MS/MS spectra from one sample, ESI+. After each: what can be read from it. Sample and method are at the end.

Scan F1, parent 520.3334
> 520.3323;100 "C22H50NO12+ (precursor)"
> 503.3053;86 "C22H47O12+ (NH3 lost)"
> 133.0866;18 "C6H13O3+ from *CCOCCOCCO"
> 177.1109;17
> 504.3093;13
> 89.0605;9 "C4H9O2+ from *CCOCCO"
> 505.3189;8
> 131.0668;3
> 283.1734;3
> 134.0925;3
> 459.2836;3
> 222.1455;3
Interpretation: [M+NH4]+ of C22H46O12, probably undecaethylene glycol, OCCOCCOCCOCCOCCOCCOCCOCCOCCOCCOCCO. Class: Organooxygen compounds. RT = 152 s.
Ranked candidates for C22H46O12 [M+NH4]+: 83% undecaethylene glycol, OCCOCCOCCOCCOCCOCCOCCOCCOCCOCCOCCO | 17% other

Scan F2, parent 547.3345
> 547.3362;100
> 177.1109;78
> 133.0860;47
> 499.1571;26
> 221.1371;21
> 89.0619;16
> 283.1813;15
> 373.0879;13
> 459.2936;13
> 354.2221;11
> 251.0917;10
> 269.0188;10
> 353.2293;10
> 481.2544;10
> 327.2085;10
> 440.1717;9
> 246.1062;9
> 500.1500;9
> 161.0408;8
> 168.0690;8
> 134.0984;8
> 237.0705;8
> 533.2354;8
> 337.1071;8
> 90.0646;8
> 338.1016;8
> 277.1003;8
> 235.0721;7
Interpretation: Best ion formula, uncertain: C24H51O13+. A better scan would help confirm this. RT = 151 s

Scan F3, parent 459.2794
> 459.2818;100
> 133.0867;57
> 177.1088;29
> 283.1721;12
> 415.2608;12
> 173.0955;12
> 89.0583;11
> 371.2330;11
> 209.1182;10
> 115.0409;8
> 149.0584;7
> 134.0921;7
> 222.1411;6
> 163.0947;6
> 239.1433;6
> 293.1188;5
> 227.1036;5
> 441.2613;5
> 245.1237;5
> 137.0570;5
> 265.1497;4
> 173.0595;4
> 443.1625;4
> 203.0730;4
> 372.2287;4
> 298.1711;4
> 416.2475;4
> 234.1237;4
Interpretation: [M+H]+ of C20H42O11, probably decaethylene glycol, OCCOCCOCCOCCOCCOCCOCCOCCOCCOCCO. RT = 148 s

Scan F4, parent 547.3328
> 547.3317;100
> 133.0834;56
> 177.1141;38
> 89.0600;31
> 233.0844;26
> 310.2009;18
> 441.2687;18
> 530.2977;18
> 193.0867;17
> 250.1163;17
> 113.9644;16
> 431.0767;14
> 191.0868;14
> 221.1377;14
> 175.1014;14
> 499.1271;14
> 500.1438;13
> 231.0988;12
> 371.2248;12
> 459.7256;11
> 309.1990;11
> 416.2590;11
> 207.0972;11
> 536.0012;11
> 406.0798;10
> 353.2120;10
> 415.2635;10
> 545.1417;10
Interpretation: Composition C24H51O13+; not identified further. A better scan would help confirm this. RT = 150 s

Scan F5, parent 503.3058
> 503.3069;100 "C22H47O12+ (precursor)"
> 177.1121;29 "C8H17O4+ from *CCOCCOCCOCCO"
> 89.0606;26 "C4H9O2+ from *CCOCCO"
> 133.0865;20 "C6H13O3+ from *CCOCCOCCO"
> 221.1379;19 "C10H21O5+ from *CCOCCOCCOCCOCCO"
> 223.1532;9 "C10H23O5+ from *CCOCCOCCOCCOCCO"
> 415.2462;7
> 265.1646;7 "C12H25O6+ from *CCOCCOCCOCCOCCOCCO"
> 222.1404;7
> 181.0582;6
> 283.1695;6
> 248.1474;5
> 182.0502;5
> 284.1754;5
> 397.2372;5
> 353.2130;5
> 460.3013;4
> 227.1006;4
> 273.1132;4 "C16H17O4+"
> 265.0979;4
> 121.0640;4 "C8H9O+"
> 175.0952;4
> 103.0385;4 "C4H7O3+"
> 437.2334;4
> 266.9901;4
> 487.2301;4
> 163.0778;3
> 459.2924;3
Interpretation: [M+H]+ of C22H46O12, probably undecaethylene glycol, OCCOCCOCCOCCOCCOCCOCCOCCOCCOCCOCCO. Class: Organooxygen compounds. RT = 155 s.
Ranked candidates for C22H46O12 [M+H]+: 83% undecaethylene glycol, OCCOCCOCCOCCOCCOCCOCCOCCOCCOCCOCCO | 17% other

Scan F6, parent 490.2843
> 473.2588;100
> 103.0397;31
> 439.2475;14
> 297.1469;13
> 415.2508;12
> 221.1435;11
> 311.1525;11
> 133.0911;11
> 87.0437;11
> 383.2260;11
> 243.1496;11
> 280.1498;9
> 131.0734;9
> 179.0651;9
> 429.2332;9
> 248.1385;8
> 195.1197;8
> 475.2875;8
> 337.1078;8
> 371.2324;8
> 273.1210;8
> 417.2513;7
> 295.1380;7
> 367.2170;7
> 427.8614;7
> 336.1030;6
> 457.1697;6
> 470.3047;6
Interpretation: Mass differences fit NH3 to 473.2588. Low-mass fragments fit 103.0397 C4H7O3+, 87.0437 C4H7O2+. RT = 151 s

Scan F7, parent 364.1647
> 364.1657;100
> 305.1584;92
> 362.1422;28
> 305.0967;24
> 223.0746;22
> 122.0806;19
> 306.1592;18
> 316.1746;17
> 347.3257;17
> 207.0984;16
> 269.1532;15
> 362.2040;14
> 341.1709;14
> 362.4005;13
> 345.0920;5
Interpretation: Likely formula C21H21N3O3 ([M+H]+, ion C21H22N3O3+). RT = 141 s

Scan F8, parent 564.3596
> 564.3576;100 "C24H54NO13+ (precursor)"
> 547.3306;96 "C24H51O13+ (NH3 lost)"
> 548.3349;21
> 133.0860;19 "C6H13O3+ from *CCOCCOCCO"
> 134.0884;11
> 89.0593;9 "C4H9O2+ from *CCOCCO"
> 561.1810;8
> 177.1096;8
> 221.1447;6
> 199.0702;5
> 179.1169;5
> 562.2081;5
> 117.0912;5 "C6H13O2+"
> 235.1194;5 "C10H19O6+"
> 161.0576;5
> 503.2960;5
> 283.1439;5
> 239.1509;4 "C10H23O6+ from *OCCOCCOCCOCCOCCO"
> 353.2143;4
> 511.2134;4
> 214.0705;4 "C9H12NO5+"
> 293.1386;4
> 247.0209;4
> 298.1289;4
> 418.1468;4
> 265.1651;4
> 339.2214;4
> 173.0794;3
Interpretation: [M+NH4]+ of C24H50O13, probably dodecaethylene glycol, OCCOCCOCCOCCOCCOCCOCCOCCOCCOCCOCCOCCO. Class: Organooxygen compounds. RT = 148 s.
Ranked candidates for C24H50O13 [M+NH4]+: 78% dodecaethylene glycol, OCCOCCOCCOCCOCCOCCOCCOCCOCCOCCOCCOCCO | 22% other

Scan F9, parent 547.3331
> 547.3315;100 "C24H51O13+ (precursor)"
> 133.0862;41 "C6H13O3+"
> 177.1129;36 "C8H17O4+"
> 89.0602;27 "C4H9O2+"
> 221.1383;17 "C10H21O5+"
> 503.3091;8 "C22H47O12+ (C2H4O lost)"
> 87.0475;8
> 299.9264;7
> 103.0331;7
> 281.1362;7
> 327.2060;6
> 131.0697;6 "C6H11O3+"
> 190.0333;6
> 439.1668;6
> 285.0733;6
> 265.1737;6
> 385.1061;5
> 239.1395;5
> 353.2077;5
> 284.2245;5
> 178.1170;5
> 344.0957;5
> 309.1882;5
> 459.2734;5
> 397.2709;5
> 195.1259;5
> 183.0513;4 "C5H11O7+"
> 495.2570;4
Interpretation: Tentatively dodecaethylene glycol, OCCOCCOCCOCCOCCOCCOCCOCCOCCOCCOCCOCCO (C24H50O13, [M+H]+). Class: Organooxygen compounds. RT = 153 s.
Ranked candidates for C24H50O13 [M+H]+: 52% dodecaethylene glycol, OCCOCCOCCOCCOCCOCCOCCOCCOCCOCCOCCOCCO | 15% OCCOCCOCCOCCOCCOCCCCOCCOCCOCCOCCOCCOO | 33% other

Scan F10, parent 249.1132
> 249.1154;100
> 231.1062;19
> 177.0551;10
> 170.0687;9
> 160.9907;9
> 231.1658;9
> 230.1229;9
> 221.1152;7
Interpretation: Best ion formula, uncertain: C14H17O4+. A better scan would help confirm this. RT = 145 s

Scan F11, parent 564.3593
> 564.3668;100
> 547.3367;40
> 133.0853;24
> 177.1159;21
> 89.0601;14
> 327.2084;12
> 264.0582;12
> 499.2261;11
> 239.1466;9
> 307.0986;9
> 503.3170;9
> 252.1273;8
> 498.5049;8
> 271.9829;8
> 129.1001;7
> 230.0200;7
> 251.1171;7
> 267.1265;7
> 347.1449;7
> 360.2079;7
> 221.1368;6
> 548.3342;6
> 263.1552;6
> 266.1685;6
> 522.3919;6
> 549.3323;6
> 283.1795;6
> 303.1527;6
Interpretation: Mass differences fit NH3 to 547.3367. Low-mass fragments fit 89.0601 C4H9O2+. Possible markers: 89.0601 (polyethylene glycol unit). Tentative formulas, best first: C30H50N3O7+ (score 0.17, explains 82%). RT = 144 s

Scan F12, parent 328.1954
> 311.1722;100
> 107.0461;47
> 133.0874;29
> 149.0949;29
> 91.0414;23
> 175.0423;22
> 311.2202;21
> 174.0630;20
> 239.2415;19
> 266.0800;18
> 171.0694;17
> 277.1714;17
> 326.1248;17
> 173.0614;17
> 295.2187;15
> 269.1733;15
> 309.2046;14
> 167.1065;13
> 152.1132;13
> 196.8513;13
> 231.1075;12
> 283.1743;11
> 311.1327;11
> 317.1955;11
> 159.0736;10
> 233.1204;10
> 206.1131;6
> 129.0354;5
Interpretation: Mass differences fit NH3 to 311.1722, CH3NO to 283.1743. RT = 144 s

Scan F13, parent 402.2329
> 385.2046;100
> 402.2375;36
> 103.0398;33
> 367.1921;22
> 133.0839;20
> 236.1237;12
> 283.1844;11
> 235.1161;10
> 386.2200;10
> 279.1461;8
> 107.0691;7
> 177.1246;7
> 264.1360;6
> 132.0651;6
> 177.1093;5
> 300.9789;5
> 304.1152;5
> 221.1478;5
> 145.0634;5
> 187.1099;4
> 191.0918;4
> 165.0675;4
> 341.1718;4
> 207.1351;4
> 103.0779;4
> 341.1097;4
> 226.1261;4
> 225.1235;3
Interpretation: Low-mass fragments fit 132.0651 C5H10NO3+, 103.0398 C4H7O3+. RT = 142 s

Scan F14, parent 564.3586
> 564.3651;100 "C24H54NO13+ (precursor)"
> 547.3300;50 "C24H51O13+ (NH3 lost)"
> 134.0886;11
> 133.0841;10
> 503.2891;8
> 194.9924;7
> 201.1101;6
> 485.0874;6
> 548.3307;6
> 103.0388;6 "C4H7O3+"
> 251.1638;6 "C15H23O3+"
> 177.1148;6
> 199.0610;6 "C9H11O5+"
> 339.0500;5
> 339.1358;5
> 562.3055;5
> 325.1709;5
> 292.1275;5
> 182.0946;5
> 396.1127;5
> 459.2825;5 "C20H43O11+ from *OCCOCCOCCOCCOCCOCCOCCOCCOCCOCCO"
> 525.2587;5
> 247.0963;5 "C14H15O4+"
> 441.2792;5
> 321.1193;5
> 253.0031;4 "C3H9O13+"
> 359.9544;4
> 191.0961;4
Interpretation: [M+NH4]+ of C24H50O13, probably dodecaethylene glycol, OCCOCCOCCOCCOCCOCCOCCOCCOCCOCCOCCOCCO. A better scan would help confirm this. RT = 146 s.
Ranked candidates for C24H50O13 [M+NH4]+: 78% dodecaethylene glycol, OCCOCCOCCOCCOCCOCCOCCOCCOCCOCCOCCOCCO | 22% other

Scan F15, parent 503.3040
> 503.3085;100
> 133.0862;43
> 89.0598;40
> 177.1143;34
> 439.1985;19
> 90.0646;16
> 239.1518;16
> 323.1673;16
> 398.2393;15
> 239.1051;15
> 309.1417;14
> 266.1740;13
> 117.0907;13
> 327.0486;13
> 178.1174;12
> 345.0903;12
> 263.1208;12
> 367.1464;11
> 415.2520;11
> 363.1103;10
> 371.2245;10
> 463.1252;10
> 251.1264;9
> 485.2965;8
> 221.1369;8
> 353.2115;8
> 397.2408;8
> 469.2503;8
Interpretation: [M+H]+ of C22H46O12, probably undecaethylene glycol, OCCOCCOCCOCCOCCOCCOCCOCCOCCOCCOCCO. RT = 140 s

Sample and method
Source: Homo sapiens
Mass spectrometer: maXis
Preparation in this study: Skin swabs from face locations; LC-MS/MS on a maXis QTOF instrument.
Material: facial skin swab
Treatment: Colgate facial cleanser
Time: day 1, 24 hours after first use
Study: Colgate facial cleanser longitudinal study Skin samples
